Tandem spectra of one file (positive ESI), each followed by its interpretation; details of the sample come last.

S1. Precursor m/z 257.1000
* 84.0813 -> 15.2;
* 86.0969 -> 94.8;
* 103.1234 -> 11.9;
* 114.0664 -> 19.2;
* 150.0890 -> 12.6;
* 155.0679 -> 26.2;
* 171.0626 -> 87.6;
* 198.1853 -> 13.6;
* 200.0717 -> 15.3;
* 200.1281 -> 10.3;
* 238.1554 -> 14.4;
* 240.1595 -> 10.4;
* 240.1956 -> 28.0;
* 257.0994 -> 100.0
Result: Fragments with one fitting formula: 114.0664 C4H8N3O+, 103.1234 C5H15N2+, 86.0969 C5H12N+, 84.0813 C5H10N+. Often a marker: 86.0969 (leucine or isoleucine immonium), 84.0813 (lysine or pipecolate immonium); isomers are possible. It comes off at 1.2 min.

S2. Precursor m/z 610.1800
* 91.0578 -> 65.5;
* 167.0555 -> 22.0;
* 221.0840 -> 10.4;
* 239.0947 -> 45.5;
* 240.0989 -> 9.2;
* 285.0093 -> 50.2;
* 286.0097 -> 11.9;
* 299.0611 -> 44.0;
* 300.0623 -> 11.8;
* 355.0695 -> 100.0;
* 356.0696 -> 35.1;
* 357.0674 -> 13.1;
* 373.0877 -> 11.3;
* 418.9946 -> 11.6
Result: Likely siloxane background ion. Estimated probability 0.95. It comes off at 1.2 min.

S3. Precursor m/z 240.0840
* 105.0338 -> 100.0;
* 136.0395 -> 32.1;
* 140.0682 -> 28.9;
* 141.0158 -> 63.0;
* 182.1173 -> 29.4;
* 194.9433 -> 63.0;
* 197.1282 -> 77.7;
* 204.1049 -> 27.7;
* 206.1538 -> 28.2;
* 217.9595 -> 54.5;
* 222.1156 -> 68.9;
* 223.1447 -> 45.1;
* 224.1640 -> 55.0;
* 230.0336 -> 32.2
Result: No annotation. It comes off at 1.3 min.

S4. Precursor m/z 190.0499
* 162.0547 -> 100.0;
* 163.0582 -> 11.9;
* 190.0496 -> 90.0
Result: [M+H]+ of C10H7NO3, probably Kynurenic acid, O=C(O)c1cc(=O)c2ccccc2[nH]1. Estimated probability 0.78. It comes off at 1.3 min.
Annotated peaks: 190.0496: precursor | 162.0547: C9H8NO2+ (loss of CO)
Ranked candidates for C10H7NO3 [M+H]+: Kynurenic acid, O=C(O)c1cc(=O)c2ccccc2[nH]1: 0.78 | not listed: 0.22

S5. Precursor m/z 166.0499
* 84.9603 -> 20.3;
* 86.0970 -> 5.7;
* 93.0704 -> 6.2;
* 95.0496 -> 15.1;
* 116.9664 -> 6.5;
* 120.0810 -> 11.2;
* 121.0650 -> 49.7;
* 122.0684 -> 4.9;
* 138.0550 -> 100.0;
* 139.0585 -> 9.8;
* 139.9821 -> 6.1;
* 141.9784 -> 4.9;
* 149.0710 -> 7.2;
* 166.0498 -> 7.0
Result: Ion formula probably C8H8NO3+. Estimated probability 0.76. It comes off at 1.3 min.
Annotated peaks: 166.0498: precursor | 138.0550: C7H8NO2+ (loss of CO) | 95.0496: C6H7O+ (loss of C2HNO2)

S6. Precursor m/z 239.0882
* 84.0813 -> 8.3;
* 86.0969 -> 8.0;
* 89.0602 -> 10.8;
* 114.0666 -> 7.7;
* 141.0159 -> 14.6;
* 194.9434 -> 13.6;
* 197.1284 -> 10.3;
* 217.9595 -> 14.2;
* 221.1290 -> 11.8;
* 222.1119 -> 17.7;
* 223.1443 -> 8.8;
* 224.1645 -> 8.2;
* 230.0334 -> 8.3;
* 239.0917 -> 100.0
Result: Fragments with one fitting formula: 114.0666 C4H8N3O+, 89.0602 C4H9O2+. Often a marker: 89.0602 (polyethylene glycol unit); isomers are possible. It comes off at 1.3 min.

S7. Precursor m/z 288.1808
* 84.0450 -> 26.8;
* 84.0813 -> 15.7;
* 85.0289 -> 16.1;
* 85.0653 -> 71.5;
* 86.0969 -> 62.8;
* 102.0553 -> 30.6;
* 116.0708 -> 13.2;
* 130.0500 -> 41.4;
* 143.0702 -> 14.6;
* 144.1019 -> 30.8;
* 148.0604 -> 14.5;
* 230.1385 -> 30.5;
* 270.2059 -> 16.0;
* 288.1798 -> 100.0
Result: Ion C14H26NO5+, likely [M+H]+ of C14H25NO5; structure open. Estimated probability 0.84. It comes off at 1.3 min.
Annotated peaks: 288.1798: precursor | 230.1385: C11H20NO4+ (loss of C3H6O) | 148.0604: C5H10NO4+ (loss of C9H16O) | 144.1019: C7H14NO2+ (loss of C7H12O3) | 143.0702: C7H11O3+ (loss of C7H15NO2) | 130.0500: C5H8NO3+ (loss of C9H18O2) | 116.0708: C5H10NO2+ (loss of C9H16O3) | 102.0553: C4H8NO2+ (loss of C10H18O3) | 86.0969: C5H12N+ | 85.0653: C5H9O+ | 85.0289: C4H5O2+ | 84.0813: C5H10N+ | 84.0450: C4H6NO+

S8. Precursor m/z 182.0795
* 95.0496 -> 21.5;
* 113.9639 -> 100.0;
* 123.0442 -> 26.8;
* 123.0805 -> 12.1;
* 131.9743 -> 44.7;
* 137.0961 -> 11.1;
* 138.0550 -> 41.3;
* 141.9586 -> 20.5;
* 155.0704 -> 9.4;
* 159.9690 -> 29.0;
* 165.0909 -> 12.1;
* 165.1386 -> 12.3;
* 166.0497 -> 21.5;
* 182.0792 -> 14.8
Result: Fragments with one fitting formula: 155.0704 C8H11O3+, 138.0550 C7H8NO2+, 123.0805 C8H11O+, 123.0442 C7H7O2+. It comes off at 1.3 min.

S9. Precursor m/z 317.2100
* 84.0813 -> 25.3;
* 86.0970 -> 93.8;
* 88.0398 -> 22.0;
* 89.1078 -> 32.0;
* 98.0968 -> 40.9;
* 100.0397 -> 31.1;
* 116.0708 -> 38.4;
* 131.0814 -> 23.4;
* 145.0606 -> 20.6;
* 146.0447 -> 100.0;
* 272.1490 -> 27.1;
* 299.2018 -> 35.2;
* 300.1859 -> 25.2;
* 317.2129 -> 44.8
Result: Fragments with one fitting formula: 116.0708 C5H10NO2+, 100.0397 C4H6NO2+, 98.0968 C6H12N+, 89.1078 C4H13N2+, 88.0398 C3H6NO2+, 86.0970 C5H12N+, 84.0813 C5H10N+. Often a marker: 86.0970 (leucine or isoleucine immonium), 84.0813 (lysine or pipecolate immonium); isomers are possible. It comes off at 1.4 min.

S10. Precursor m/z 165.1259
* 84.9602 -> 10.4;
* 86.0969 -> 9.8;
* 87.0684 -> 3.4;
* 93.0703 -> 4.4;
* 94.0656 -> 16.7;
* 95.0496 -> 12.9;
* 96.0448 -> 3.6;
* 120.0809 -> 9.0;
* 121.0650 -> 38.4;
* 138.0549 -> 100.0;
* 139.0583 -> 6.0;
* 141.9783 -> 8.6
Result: Fragments with one fitting formula: 121.0650 C8H9O+, 120.0809 C8H10N+, 95.0496 C6H7O+, 94.0656 C6H8N+, 86.0969 C5H12N+. It comes off at 1.4 min.

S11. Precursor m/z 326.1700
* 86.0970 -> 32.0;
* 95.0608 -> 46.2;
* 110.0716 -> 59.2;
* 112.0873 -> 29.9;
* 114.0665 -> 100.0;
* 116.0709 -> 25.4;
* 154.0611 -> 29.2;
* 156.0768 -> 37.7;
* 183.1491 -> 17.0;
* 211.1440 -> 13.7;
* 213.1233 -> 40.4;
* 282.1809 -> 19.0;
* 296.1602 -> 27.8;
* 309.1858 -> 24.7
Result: Mass differences fit CH2O to 296.1602, CO2 to 282.1809. Fragments with one fitting formula: 156.0768 C6H10N3O2+, 154.0611 C6H8N3O2+, 116.0709 C5H10NO2+, 114.0665 C4H8N3O+, 112.0873 C5H10N3+, 110.0716 C5H8N3+, 95.0608 C5H7N2+, 86.0970 C5H12N+. Often a marker: 110.0716 (histidine immonium), 86.0970 (leucine or isoleucine immonium); isomers are possible. Tentative formulas, best first: C15H24N3O5+ 0.08. It comes off at 1.4 min.

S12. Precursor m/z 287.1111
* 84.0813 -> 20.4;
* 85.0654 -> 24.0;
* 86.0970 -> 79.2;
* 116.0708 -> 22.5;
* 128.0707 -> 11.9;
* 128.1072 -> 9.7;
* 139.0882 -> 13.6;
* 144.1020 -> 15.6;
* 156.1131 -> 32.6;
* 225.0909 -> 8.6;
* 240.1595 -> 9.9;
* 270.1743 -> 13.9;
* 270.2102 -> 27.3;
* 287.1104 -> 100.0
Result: Fragments with one fitting formula: 156.1131 C7H14N3O+, 144.1020 C7H14NO2+, 128.1072 C7H14NO+, 128.0707 C6H10NO2+, 116.0708 C5H10NO2+, 86.0970 C5H12N+, 85.0654 C5H9O+, 84.0813 C5H10N+. Often a marker: 86.0970 (leucine or isoleucine immonium), 84.0813 (lysine or pipecolate immonium); isomers are possible. It comes off at 1.4 min.

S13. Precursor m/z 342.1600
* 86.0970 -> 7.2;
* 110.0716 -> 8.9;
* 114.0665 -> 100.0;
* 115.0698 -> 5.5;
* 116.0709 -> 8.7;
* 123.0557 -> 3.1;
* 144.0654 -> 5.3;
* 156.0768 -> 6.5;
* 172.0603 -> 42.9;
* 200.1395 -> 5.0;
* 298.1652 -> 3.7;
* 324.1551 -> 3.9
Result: Fragments with one fitting formula: 156.0768 C6H10N3O2+, 116.0709 C5H10NO2+, 114.0665 C4H8N3O+, 110.0716 C5H8N3+, 86.0970 C5H12N+. It comes off at 1.4 min.

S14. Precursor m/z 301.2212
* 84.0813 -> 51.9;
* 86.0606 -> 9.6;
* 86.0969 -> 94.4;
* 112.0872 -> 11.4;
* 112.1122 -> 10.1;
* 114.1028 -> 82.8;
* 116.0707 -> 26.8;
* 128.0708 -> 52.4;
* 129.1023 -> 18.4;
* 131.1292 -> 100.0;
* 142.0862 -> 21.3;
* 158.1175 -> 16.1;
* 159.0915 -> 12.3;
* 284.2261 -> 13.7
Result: Fragments with one fitting formula: 131.1292 C5H15N4+, 86.0969 C5H12N+, 86.0606 C4H8NO+, 84.0813 C5H10N+. Often a marker: 86.0969 (leucine or isoleucine immonium), 84.0813 (lysine or pipecolate immonium); isomers are possible. It comes off at 1.4 min.

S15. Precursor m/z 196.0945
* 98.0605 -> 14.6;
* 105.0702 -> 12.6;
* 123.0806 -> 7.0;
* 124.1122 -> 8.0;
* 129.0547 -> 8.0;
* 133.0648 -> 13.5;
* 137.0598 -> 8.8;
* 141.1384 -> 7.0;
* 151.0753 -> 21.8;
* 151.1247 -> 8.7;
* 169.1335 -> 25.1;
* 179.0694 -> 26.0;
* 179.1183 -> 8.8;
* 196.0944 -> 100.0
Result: Mass differences fit NH3 to 179.0694. Fragments with one fitting formula: 129.0547 C6H9O3+, 124.1122 C8H14N+, 98.0605 C5H8NO+. It comes off at 1.4 min.

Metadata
Organism listed for the study: Homo sapiens
MS platform: Q Exactive
Preparation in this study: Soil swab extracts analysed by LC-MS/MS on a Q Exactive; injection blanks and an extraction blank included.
This injection: treatment: corpse decomposition; setting: pine forest; material: soil beneath corpse left hip; health: post rupture; time: 14 days since placement
Project: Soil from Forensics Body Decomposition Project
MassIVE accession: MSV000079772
